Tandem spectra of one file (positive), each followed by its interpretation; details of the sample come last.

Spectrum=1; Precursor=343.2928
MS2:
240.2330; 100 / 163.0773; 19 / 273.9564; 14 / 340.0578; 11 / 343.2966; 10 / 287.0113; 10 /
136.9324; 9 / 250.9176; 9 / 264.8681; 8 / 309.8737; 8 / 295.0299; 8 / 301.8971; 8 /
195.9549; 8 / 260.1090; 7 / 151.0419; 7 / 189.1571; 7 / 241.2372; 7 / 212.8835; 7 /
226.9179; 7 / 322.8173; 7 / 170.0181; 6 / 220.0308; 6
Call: Ion formula C19H39N2O3+; adduct and structure open. Likely class: Carboxylic acids and derivatives. This scan alone may not settle the call. Observed at 4.6 min.
Peak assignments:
  m/z 343.2966 C19H39N2O3+ precursor
  m/z 240.2330 C15H30NO+

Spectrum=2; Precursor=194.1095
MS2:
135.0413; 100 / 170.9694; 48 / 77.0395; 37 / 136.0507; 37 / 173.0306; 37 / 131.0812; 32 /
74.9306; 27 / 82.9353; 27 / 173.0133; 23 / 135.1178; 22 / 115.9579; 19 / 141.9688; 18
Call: No confident formula. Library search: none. Observed at 1.7 min.

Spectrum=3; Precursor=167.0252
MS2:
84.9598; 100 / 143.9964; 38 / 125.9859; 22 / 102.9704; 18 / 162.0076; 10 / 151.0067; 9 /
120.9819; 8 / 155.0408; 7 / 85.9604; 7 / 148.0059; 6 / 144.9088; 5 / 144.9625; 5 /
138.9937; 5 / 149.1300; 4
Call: Reads as inorganic or metal-containing ion. Observed at 1.1 min.

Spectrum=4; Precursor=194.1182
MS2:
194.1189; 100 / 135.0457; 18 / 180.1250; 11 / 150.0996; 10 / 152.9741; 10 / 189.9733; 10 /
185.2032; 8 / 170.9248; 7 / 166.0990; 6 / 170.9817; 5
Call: Best ion formula, uncertain: C11H16NO2+. Observed at 6.9 min.

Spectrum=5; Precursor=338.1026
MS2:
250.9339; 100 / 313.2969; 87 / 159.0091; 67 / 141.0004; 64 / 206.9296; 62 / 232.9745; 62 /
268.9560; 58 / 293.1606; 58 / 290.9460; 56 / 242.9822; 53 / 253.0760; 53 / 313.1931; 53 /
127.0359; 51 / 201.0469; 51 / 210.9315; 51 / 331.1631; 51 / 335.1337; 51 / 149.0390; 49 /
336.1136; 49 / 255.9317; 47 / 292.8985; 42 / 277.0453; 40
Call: Best ion formula, uncertain: C17H18F2NO2S+. Observed at 4.9 min.

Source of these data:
Acquired on: impact
This injection: method: C18 reverse phase, ESI positive, Maxis Impact HD; run type: blank
Title: Malawi Legume Study
